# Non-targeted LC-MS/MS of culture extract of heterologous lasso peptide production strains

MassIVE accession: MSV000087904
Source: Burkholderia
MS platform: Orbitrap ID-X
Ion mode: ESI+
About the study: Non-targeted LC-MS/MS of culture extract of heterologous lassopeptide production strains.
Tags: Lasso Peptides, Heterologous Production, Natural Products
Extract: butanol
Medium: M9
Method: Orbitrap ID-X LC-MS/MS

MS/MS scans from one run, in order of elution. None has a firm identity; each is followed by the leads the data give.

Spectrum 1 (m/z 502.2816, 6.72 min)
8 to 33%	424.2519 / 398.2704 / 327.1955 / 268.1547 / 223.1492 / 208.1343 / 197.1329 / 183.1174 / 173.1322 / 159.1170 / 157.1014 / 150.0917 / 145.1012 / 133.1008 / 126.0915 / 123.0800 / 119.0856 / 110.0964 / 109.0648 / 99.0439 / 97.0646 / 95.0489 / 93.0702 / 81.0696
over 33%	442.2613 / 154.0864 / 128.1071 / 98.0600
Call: [M+H-H2O]+ of C28H41NO8; a weak lead is CC(=O)OC(C)C=CC(=O)NC1CC(C)C(CC=C(C)C=CC2OC(CC=O)CC3(CO3)C2O)OC1C or something close to it.
Structure candidates for C28H41NO8 [M+H-H2O]+, most likely first: Thailanstatin D, CC(=O)OC(C)C=CC(=O)NC1CC(C)C(CC=C(C)C=CC2CC3(CO3)CC(CC(=O)O)O2)OC1C: 0.19; CC(=O)OC(C)C=CC(=O)NC1CC(C)C(CC=C(C)C=CC2OC(CC=O)CC3(CO3)C2O)OC1C: 0.07; Spliceostatin D, C=C1CC(CC(=O)O)OC(C=CC(C)=CCC2OC(C)C(NC(=O)C=CC(C)OC(C)=O)CC2C)C1O: 0.06; none of these: 0.68

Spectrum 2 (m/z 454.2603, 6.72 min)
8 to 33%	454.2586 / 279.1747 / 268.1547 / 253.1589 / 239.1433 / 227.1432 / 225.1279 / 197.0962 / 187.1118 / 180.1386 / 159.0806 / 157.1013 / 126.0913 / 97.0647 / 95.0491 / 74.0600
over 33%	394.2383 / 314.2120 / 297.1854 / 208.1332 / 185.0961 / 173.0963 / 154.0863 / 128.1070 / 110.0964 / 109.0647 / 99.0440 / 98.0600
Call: Precursor loses C2H4O2 to 394.2383. [M+H-2H2O]+ of C27H39NO7; a weak lead is C=C1CC2(CO2)C(O)C(C=CC(C)=CCC2OC(C)C(NC(=O)C=CC(C)OC(C)=O)CC2C)O1 or something close to it.
Structure candidates for C27H39NO7 [M+H-2H2O]+, most likely first: C=C1CC2(CO2)C(O)C(C=CC(C)=CCC2OC(C)C(NC(=O)C=CC(C)OC(C)=O)CC2C)O1: 0.32; none of these: 0.68

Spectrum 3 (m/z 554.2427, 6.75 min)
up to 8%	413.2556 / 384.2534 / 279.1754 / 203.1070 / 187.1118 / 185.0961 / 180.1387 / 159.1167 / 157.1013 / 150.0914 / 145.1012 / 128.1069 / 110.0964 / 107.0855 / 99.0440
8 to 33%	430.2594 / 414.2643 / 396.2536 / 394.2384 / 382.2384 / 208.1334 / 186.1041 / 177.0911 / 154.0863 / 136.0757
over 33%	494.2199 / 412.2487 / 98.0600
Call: Precursor loses C2H4O2 to 494.2199. By mass alone: 154.0863 C8H12NO2+, 136.0757 C8H10NO+, 98.0600 C5H8NO+. Candidate ion formulas, none certain: C27H40NO9S+ (100% of fragment height). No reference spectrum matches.

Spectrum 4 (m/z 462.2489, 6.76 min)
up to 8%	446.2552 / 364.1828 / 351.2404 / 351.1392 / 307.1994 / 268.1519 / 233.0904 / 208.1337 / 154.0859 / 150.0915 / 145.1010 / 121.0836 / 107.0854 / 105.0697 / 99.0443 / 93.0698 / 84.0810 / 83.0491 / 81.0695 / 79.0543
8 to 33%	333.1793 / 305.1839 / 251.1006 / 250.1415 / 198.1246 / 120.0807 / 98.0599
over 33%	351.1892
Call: Ion formula probably C25H36NO7+. A better scan would help confirm this.

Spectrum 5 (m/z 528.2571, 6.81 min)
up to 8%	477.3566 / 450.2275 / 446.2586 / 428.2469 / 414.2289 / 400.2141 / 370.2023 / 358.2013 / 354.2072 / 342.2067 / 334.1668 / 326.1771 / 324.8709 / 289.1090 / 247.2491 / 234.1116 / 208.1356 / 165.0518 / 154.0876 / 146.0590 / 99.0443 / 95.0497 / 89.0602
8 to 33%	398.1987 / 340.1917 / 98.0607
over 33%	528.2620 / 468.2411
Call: By mass alone: 98.0607 C5H8NO+, 95.0497 C6H7O+. No formula scored well. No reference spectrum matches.

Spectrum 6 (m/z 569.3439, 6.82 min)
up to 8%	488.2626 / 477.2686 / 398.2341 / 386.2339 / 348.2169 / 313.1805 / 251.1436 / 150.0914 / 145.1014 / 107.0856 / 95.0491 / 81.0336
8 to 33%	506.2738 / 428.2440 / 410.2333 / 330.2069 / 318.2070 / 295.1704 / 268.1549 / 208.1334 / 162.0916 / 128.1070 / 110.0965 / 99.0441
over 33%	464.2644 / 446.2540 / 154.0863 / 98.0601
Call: C29H49N2O9+; most likely C29H45NO9 as [M+NH4]+. No structure assigned.

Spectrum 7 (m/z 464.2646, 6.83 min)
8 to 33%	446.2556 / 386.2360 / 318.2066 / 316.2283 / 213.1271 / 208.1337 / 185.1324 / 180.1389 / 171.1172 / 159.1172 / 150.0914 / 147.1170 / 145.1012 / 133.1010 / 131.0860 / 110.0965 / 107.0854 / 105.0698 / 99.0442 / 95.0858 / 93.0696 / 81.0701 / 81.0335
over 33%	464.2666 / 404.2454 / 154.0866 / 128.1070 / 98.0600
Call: Precursor loses C6H10O4 to 318.2066. C25H38NO7+; most likely C25H37NO7 as [M+H]+. No structure assigned.

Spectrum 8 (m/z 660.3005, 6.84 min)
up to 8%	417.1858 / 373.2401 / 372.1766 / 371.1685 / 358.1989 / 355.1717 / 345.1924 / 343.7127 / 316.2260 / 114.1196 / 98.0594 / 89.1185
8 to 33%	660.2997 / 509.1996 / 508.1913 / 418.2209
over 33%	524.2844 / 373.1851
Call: C33H43N5NaO8+; most likely C33H43N5O8 as [M+Na]+. No structure assigned. This ion alone may not settle the call.

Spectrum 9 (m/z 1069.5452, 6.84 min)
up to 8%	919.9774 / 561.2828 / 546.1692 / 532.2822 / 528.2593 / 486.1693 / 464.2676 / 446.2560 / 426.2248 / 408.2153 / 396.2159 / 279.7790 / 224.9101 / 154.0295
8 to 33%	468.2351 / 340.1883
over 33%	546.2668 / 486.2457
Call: Composition C54H82N2NaO18+; not identified further. This ion alone may not settle the call. Some main peaks are unassigned, so the spectrum may be mixed.

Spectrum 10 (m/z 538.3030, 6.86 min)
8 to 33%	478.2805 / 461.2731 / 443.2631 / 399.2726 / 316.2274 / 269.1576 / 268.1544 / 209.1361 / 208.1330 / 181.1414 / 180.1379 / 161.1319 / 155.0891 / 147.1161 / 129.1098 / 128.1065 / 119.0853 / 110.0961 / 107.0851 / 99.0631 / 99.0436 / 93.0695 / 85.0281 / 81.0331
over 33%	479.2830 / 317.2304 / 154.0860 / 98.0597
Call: Composition C28H44NO9+; not identified further. This ion alone may not settle the call.

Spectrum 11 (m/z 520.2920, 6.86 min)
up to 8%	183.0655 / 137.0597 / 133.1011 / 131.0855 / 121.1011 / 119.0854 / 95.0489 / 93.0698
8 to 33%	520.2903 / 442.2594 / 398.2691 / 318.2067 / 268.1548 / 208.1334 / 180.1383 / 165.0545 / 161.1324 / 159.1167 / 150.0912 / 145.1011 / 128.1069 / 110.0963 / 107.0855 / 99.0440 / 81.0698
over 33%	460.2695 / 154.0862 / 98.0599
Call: Precursor loses C2H4O2 to 460.2695. Assigned ions: 460.2695 C26H38NO6+, 98.0599 C5H8NO+. [M+H]+ of C28H41NO8; a weak lead is CC(=O)OC(C)C=CC(=O)NC1CC(C)C(CC=C(C)C=CC2OC(CC=O)CC3(CO3)C2O)OC1C or something close to it.
Structure candidates, most likely first: Thailanstatin D, CC(=O)OC(C)C=CC(=O)NC1CC(C)C(CC=C(C)C=CC2CC3(CO3)CC(CC(=O)O)O2)OC1C as [M+H]+: 0.20; CC(=O)OC(C)C=CC(=O)NC1CC(C)C(CC=C(C)C=CC2OC(CC(=O)O)CC(CO)C2O)OC1C as [M+H-H2O]+: 0.04; CC(=O)OC(C)C=CC(=O)NC1CC(C)C(CC=C(C)C=CC2OC(CC=O)CC3(CO3)C2O)OC1C as [M+H]+: 0.04; none of these: 0.72

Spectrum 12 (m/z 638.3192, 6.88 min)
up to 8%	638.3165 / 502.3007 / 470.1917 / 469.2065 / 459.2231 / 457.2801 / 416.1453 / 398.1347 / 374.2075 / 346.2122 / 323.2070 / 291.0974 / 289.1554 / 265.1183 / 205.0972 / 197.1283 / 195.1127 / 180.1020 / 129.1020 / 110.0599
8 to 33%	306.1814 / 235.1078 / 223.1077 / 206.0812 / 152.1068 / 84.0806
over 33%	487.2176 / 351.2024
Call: C33H44N5O8+; most likely C33H43N5O8 as [M+H]+. No structure assigned.

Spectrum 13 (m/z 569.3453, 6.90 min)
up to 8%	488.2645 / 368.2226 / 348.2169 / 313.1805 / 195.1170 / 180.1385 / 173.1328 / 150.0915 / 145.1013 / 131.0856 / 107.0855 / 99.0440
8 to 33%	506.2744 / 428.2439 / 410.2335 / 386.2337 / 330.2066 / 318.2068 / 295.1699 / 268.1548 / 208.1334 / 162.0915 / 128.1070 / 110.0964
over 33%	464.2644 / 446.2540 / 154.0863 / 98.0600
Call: C29H49N2O9+; most likely C29H45NO9 as [M+NH4]+. No structure assigned.

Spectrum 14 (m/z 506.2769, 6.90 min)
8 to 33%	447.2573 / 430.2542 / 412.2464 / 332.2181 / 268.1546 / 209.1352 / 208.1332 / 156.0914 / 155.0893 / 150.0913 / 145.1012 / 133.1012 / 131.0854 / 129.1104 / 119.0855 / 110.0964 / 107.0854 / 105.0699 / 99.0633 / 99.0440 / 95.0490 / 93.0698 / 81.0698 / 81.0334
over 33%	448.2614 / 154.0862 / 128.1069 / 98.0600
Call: Main product ions: 412.2464 C25H34NO4+, 154.0862 C8H12NO2+, 128.1069 C7H14NO+, 110.0964 C7H12N+, 99.0440 C5H7O2+, 98.0600 C5H8NO+. C27H40NO8+; most likely C27H39NO8 as [M+H]+. No structure assigned.

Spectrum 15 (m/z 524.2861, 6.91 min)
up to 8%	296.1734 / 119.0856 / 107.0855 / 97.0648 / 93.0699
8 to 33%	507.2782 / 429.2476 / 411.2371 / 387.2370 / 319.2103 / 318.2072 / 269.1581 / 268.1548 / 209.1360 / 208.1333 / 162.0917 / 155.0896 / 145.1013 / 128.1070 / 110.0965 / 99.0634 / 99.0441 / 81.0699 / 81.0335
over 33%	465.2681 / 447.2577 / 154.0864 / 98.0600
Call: C27H42NO9+; most likely C27H41NO9 as [M+H]+. No structure assigned.
Structure candidates for C27H41NO9 [M+H]+, most likely first: CC(=O)OC(C)C=CC(=O)NC1CC(C)C(CC=C(C)C=CC2OC(C)(O)C(O)C3(CO3)C2O)OC1C: 0.38; none of these: 0.62

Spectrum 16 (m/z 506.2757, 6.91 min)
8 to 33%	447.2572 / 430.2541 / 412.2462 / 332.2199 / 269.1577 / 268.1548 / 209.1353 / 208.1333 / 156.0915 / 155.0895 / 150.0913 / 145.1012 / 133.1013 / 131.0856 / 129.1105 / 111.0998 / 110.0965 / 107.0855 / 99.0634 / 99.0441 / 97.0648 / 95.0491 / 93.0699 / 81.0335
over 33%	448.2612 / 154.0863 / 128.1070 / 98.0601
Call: Peaks explained: 154.0863 C8H12NO2+, 98.0601 C5H8NO+. C27H40NO8+; most likely C27H39NO8 as [M+H]+. No structure assigned.

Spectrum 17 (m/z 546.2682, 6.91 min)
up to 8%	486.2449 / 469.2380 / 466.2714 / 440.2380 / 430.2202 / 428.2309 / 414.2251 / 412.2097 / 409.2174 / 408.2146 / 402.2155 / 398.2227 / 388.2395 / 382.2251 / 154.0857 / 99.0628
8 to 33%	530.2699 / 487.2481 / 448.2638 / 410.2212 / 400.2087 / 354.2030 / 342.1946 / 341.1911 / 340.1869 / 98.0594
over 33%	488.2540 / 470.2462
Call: Precursor loses C6H10O4 to 400.2087. C27H41NNaO9+; most likely C27H41NO9 as [M+Na]+. No structure assigned.

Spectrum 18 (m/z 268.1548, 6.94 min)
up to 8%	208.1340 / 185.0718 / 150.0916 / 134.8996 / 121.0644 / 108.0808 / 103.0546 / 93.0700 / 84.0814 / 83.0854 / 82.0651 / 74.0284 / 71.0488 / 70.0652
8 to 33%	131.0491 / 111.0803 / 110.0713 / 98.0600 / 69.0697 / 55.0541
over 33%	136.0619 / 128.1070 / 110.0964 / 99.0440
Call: Composition C14H22NO4+; not identified further.

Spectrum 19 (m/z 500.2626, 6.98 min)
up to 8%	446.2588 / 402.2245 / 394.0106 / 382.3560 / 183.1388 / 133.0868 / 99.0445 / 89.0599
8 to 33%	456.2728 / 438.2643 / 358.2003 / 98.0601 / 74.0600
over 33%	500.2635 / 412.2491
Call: Precursor loses CO2 to 456.2728. C26H39NNaO7+; most likely C26H39NO7 as [M+Na]+. No structure assigned.
